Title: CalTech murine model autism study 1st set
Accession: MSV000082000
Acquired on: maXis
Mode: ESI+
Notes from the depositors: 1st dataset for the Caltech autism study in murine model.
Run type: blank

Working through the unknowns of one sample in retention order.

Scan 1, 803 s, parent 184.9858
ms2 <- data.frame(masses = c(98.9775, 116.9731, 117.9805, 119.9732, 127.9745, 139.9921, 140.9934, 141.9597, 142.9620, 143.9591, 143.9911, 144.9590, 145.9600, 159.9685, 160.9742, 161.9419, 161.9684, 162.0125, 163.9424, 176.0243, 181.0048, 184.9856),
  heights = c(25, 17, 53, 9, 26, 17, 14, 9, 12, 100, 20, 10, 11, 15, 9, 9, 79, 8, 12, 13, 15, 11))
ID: Likely inorganic or metal-containing ion. A better scan would help confirm this. Estimated probability 0.71.

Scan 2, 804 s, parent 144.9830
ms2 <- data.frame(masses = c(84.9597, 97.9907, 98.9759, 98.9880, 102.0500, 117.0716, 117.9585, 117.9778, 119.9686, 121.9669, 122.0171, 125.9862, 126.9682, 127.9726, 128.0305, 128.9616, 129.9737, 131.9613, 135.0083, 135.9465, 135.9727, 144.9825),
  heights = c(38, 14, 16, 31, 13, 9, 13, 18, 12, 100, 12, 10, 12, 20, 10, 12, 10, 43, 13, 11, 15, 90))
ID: Tentative composition C5H2N2NaS+. Some main peaks are unassigned, so the spectrum may be mixed.

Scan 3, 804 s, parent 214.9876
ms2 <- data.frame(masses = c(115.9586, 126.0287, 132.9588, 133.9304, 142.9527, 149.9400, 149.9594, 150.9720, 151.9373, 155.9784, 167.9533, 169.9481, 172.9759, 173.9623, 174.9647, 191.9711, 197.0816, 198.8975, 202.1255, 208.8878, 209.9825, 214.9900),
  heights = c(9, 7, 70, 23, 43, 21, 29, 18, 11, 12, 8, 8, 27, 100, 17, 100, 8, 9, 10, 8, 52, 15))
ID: Likely inorganic or metal-containing ion. Estimated probability 0.80.

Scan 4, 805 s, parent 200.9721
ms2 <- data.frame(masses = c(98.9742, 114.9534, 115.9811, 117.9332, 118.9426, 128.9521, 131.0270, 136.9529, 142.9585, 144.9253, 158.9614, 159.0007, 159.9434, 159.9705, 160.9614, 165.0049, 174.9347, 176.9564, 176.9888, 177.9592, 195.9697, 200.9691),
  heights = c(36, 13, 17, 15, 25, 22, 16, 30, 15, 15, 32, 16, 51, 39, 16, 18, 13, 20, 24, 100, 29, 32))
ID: Likely inorganic or metal-containing ion. Estimated probability 0.80.

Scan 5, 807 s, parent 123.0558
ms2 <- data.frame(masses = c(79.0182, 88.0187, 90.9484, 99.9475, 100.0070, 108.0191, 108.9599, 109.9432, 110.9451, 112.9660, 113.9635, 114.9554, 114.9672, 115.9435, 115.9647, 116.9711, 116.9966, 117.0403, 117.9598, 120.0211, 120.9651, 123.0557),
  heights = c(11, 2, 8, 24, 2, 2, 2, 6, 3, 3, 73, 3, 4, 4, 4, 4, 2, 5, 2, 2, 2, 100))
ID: Tentative composition C6H7N2O+.

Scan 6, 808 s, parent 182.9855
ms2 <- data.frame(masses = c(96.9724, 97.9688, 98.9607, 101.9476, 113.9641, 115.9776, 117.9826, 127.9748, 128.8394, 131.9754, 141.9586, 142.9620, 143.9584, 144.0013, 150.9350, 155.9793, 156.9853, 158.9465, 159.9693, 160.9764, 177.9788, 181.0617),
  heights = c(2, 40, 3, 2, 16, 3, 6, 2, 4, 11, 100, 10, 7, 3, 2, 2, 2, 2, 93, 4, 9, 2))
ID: Likely inorganic or metal-containing ion. Estimated probability 0.80.

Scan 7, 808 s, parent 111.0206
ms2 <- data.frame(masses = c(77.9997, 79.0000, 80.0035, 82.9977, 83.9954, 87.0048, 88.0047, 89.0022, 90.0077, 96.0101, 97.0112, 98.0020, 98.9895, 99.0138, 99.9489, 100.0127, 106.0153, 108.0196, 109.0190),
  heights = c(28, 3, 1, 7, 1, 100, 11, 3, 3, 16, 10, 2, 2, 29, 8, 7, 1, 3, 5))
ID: Tentative composition C2H8O3P+. A better scan would help confirm this. Some main peaks are unassigned, so the spectrum may be mixed.

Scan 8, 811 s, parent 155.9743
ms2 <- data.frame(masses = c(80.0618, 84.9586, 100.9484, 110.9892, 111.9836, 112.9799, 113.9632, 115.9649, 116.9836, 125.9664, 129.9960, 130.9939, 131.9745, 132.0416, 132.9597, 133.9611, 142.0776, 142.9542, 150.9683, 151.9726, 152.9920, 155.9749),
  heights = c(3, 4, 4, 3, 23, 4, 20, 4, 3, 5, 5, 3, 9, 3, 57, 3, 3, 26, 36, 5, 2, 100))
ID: Likely inorganic or metal-containing ion. Estimated probability 0.80.

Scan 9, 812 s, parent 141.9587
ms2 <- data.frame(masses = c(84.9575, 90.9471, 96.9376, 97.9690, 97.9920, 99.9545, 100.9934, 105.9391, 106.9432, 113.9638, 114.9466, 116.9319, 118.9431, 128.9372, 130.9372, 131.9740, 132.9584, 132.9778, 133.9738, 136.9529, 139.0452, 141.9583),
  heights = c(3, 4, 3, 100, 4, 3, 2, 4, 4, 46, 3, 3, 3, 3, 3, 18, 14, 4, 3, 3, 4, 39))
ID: Likely inorganic or metal-containing ion. Estimated probability 0.80.

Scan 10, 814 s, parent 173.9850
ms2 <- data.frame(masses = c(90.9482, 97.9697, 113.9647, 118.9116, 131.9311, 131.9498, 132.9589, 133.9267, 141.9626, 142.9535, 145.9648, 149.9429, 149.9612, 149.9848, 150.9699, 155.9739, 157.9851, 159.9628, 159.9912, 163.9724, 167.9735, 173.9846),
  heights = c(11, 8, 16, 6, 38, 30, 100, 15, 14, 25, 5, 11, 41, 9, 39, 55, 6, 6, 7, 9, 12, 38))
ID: Likely inorganic or metal-containing ion. Estimated probability 0.80.

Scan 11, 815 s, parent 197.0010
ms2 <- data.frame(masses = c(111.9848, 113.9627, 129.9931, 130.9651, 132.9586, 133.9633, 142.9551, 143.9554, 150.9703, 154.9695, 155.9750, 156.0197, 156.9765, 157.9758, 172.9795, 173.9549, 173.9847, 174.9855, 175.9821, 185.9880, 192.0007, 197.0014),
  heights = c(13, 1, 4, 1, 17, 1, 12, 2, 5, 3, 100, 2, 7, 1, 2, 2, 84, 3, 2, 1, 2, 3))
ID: Likely inorganic or metal-containing ion. Estimated probability 0.80.

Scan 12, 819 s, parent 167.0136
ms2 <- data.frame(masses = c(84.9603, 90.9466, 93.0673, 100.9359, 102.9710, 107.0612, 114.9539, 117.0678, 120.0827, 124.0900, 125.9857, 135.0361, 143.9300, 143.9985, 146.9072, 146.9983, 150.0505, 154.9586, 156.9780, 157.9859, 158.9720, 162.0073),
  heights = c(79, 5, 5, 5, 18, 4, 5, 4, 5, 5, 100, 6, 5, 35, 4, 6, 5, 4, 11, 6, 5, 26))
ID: Likely manganese adduct ion: MnC6H10NO+. Estimated probability 0.63.

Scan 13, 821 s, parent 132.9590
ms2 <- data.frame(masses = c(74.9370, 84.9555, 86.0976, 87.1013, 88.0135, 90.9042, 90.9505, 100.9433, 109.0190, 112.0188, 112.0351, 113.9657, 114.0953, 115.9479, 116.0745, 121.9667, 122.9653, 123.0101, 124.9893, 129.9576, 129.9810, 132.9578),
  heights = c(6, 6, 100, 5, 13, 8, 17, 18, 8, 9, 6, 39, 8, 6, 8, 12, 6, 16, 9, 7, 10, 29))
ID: Likely iron adduct ion: FeC2H5O3+. A better scan would help confirm this. Estimated probability 0.92.

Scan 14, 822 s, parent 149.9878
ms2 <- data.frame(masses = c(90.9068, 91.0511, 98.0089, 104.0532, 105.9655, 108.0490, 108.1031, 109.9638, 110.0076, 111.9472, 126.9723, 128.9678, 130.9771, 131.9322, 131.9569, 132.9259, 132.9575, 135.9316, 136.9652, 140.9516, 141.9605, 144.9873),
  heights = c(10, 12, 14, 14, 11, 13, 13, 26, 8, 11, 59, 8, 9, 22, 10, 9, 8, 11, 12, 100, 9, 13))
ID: Likely inorganic or metal-containing ion. A better scan would help confirm this. Estimated probability 0.54.

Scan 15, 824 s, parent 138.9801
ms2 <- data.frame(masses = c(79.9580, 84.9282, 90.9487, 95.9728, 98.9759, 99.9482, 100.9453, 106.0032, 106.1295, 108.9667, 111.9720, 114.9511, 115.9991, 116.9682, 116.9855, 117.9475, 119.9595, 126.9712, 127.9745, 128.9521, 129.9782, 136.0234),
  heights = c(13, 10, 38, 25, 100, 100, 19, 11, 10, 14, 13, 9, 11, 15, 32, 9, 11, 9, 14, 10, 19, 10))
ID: Likely inorganic or metal-containing ion. A better scan would help confirm this. Estimated probability 0.68.

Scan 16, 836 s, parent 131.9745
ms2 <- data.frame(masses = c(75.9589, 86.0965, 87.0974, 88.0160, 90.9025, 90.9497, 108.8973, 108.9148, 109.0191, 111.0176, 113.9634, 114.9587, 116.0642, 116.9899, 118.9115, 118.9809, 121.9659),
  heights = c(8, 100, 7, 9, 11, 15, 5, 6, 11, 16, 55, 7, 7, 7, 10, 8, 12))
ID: Likely iron adduct ion: FeC2H6NO2+. Estimated probability 0.95.

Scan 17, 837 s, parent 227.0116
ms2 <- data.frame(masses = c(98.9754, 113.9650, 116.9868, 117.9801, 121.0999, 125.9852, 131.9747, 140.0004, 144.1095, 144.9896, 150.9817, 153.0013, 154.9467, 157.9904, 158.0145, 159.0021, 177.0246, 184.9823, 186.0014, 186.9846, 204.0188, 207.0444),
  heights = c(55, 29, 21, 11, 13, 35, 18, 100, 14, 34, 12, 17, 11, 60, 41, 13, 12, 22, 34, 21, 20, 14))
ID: Ranked ion formulas (unconfirmed): C8H7N2O4S+ (50% of fragment height). If right, neutral C8H6N2O4S, [M+H]+. Under C8H7N2O4S+: assigned ions: 157.9904 C5H4NO3S+, 131.9747 C3H2NO3S+, 113.9650 C3NO2S+, 98.9754 H3O4S+.

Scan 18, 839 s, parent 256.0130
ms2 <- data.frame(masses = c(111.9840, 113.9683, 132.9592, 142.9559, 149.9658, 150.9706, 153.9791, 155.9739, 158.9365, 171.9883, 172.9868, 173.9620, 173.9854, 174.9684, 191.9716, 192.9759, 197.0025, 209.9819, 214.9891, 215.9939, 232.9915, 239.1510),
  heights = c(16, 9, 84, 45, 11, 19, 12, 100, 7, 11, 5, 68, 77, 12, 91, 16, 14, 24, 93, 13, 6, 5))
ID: Likely inorganic or metal-containing ion. Estimated probability 0.80.

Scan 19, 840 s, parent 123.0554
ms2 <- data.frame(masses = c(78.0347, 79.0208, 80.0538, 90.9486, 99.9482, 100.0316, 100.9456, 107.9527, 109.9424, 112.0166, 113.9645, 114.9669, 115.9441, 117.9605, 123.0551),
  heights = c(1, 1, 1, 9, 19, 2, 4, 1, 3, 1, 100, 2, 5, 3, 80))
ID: Tentative composition C6H7N2O+. Some main peaks are unassigned, so the spectrum may be mixed.

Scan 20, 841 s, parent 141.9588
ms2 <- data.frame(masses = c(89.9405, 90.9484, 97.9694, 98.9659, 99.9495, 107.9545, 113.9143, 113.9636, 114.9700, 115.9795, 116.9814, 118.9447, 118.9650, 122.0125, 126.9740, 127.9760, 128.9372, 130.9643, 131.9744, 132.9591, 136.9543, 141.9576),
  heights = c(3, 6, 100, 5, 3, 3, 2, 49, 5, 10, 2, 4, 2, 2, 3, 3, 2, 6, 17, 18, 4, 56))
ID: Likely inorganic or metal-containing ion. Estimated probability 0.80.

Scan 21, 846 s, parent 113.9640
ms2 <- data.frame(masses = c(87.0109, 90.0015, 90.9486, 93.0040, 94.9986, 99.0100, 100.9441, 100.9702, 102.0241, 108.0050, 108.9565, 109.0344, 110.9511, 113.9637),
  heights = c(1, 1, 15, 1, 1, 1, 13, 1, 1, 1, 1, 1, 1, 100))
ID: Likely iron adduct ion: FeC2H4NO+. Estimated probability 0.96.

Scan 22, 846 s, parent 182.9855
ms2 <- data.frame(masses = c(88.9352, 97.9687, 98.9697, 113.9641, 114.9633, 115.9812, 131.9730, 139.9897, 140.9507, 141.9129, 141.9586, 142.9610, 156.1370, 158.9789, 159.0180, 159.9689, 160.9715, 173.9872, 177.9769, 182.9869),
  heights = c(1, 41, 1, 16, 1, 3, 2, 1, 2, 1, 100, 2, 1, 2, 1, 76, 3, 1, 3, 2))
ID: Likely inorganic or metal-containing ion. Estimated probability 0.80.
